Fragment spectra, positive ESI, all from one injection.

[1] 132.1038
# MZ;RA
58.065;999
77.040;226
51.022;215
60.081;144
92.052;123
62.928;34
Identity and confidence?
Fragments with one fitting formula: 60.081 C3H10N+, 58.065 C3H8N+. RT = 5.4 min

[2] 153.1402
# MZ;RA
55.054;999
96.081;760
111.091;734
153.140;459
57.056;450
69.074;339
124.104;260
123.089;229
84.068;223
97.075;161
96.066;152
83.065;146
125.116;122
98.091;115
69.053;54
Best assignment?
Fragments with one fitting formula: 96.081 C6H10N+, 55.054 C4H7+. RT = 5.5 min

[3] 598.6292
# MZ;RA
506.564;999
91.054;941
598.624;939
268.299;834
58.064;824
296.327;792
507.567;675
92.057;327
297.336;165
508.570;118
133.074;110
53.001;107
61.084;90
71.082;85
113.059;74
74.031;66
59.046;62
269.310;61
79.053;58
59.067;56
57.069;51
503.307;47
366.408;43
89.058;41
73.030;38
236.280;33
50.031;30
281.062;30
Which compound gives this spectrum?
Losses from the precursor: C3H9NO2 to 507.567. Fragments with one fitting formula: 58.064 C3H8N+, 57.069 C4H9+. Tentative formulas, best first: C42H80N+, score 0.48. RT = 5.5 min

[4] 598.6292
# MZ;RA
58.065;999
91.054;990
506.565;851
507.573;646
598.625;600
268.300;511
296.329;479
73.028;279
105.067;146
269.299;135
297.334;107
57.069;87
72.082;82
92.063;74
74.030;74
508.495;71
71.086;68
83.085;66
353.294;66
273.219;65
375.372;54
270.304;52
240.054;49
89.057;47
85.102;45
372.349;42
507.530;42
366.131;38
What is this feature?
C42H80N+; most likely C42H80N as [M]+. No structure assigned. Likely class: Benzene and substituted derivatives. RT = 5.6 min.
Ranked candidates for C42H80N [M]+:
- 24% benzyl-di(heptadecyl)-methylazanium, CCCCCCCCCCCCCCCCC[N+](C)(CCCCCCCCCCCCCCCCC)Cc1ccccc1
- 9% CCCCCCCCCCCCCCCCCC[N+](C)(CCCCCCCCCCCCCCCC)Cc1ccccc1 (in silico)
- 67% none of these

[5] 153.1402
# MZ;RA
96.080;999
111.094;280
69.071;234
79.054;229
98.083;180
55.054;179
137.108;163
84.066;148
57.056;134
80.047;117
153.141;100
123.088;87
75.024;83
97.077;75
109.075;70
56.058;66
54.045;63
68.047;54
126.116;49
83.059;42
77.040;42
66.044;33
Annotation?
Losses from the precursor: C3H6 to 111.094. Fragments with one fitting formula: 137.108 C8H13N2+, 97.077 C5H9N2+, 69.071 C5H9+. RT = 5.6 min

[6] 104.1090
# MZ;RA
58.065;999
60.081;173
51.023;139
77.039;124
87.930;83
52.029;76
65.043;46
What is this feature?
Fragments with one fitting formula: 60.081 C3H10N+, 58.065 C3H8N+. RT = 5.6 min

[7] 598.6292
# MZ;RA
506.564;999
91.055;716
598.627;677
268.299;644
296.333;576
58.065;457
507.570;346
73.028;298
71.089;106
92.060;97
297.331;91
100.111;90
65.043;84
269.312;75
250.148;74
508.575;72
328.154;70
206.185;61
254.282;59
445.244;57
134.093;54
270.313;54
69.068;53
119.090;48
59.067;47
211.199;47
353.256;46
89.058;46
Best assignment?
C42H80N+; most likely C42H80N as [M]+. No structure assigned. Likely class: Benzene and substituted derivatives. RT = 5.6 min.
Ranked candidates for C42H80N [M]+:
- 24% benzyl-di(heptadecyl)-methylazanium, CCCCCCCCCCCCCCCCC[N+](C)(CCCCCCCCCCCCCCCCC)Cc1ccccc1
- 9% CCCCCCCCCCCCCCCCCC[N+](C)(CCCCCCCCCCCCCCCC)Cc1ccccc1 (in silico)
- 67% none of these

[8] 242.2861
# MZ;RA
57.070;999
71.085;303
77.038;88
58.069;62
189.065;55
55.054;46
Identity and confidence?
Fragments with one fitting formula: 57.070 C4H9+. RT = 5.6 min

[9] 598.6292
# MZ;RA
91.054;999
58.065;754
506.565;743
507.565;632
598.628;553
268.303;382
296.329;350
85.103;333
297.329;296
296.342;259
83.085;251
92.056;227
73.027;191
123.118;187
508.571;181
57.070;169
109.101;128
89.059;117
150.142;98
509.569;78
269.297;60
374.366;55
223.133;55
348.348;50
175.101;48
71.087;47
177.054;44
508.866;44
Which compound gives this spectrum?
C42H80N+; most likely C42H80N as [M]+. No structure assigned. Likely class: Benzene and substituted derivatives. RT = 5.6 min.
Ranked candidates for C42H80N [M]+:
- 24% benzyl-di(heptadecyl)-methylazanium, CCCCCCCCCCCCCCCCC[N+](C)(CCCCCCCCCCCCCCCCC)Cc1ccccc1
- 9% CCCCCCCCCCCCCCCCCC[N+](C)(CCCCCCCCCCCCCCCC)Cc1ccccc1 (in silico)
- 67% none of these

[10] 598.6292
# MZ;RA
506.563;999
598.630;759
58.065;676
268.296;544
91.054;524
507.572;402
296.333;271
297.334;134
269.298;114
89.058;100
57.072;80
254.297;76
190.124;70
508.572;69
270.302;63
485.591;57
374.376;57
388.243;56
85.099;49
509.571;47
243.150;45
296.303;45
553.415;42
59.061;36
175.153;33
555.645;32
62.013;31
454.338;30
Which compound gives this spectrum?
C42H80N+; most likely C42H80N as [M]+. No structure assigned. Likely class: Benzene and substituted derivatives. RT = 5.7 min.
Ranked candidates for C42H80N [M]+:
- 24% benzyl-di(heptadecyl)-methylazanium, CCCCCCCCCCCCCCCCC[N+](C)(CCCCCCCCCCCCCCCCC)Cc1ccccc1
- 9% CCCCCCCCCCCCCCCCCC[N+](C)(CCCCCCCCCCCCCCCC)Cc1ccccc1 (in silico)
- 67% none of these

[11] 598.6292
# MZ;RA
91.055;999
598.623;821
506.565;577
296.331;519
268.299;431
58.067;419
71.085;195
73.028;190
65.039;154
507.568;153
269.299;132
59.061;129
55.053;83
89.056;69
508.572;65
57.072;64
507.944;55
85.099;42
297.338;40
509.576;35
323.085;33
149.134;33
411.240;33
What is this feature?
C42H80N+; most likely C42H80N as [M]+. No structure assigned. Likely class: Benzene and substituted derivatives. RT = 5.7 min.
Ranked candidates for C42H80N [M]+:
- 24% benzyl-di(heptadecyl)-methylazanium, CCCCCCCCCCCCCCCCC[N+](C)(CCCCCCCCCCCCCCCCC)Cc1ccccc1
- 9% CCCCCCCCCCCCCCCCCC[N+](C)(CCCCCCCCCCCCCCCC)Cc1ccccc1 (in silico)
- 67% none of these

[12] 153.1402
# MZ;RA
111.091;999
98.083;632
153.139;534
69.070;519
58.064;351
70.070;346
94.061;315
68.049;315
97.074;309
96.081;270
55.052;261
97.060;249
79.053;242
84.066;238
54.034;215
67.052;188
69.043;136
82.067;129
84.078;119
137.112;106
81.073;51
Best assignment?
Fragments with one fitting formula: 96.081 C6H10N+, 69.070 C5H9+, 54.034 C3H4N+. RT = 5.7 min

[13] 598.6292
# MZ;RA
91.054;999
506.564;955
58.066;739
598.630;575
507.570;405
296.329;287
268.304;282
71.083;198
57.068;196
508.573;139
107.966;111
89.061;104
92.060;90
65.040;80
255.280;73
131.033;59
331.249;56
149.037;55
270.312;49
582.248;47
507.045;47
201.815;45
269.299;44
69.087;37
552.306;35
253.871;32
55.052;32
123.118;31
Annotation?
Fragments with one fitting formula: 91.054 C7H7+, 58.066 C3H8N+. Commonly read as 91.054 (benzyl or tropylium), though other structures fit. Tentative formulas, best first: C42H80N+, score 0.56. RT = 5.7 min

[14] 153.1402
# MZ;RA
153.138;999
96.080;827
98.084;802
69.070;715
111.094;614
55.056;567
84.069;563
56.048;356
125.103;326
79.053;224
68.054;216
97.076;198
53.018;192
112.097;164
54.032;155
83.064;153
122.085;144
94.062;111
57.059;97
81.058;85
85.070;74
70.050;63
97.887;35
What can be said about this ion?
Losses from the precursor: C3H6 to 111.094. Fragments with one fitting formula: 69.070 C5H9+. RT = 5.8 min

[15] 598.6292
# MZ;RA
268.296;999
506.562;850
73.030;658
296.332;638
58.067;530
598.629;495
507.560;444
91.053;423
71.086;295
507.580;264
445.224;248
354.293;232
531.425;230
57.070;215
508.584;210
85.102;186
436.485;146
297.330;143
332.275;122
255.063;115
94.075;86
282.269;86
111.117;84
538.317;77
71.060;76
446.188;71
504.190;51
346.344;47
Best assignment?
The ion is C42H80N+. A better scan would help confirm this. Much of the strong signal is not assigned to this ion. RT = 5.8 min

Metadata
Source given for the study: Marine sponges, algae and tunicates
Study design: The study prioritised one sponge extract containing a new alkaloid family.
Sample metadata: extract: n-BuOH partition of EtOH extract; material: marine sponge n-BuOH extract; method: UPLC-QTOF MS/MS, Agilent 6545
Project: Marine Specimens Lab
Repository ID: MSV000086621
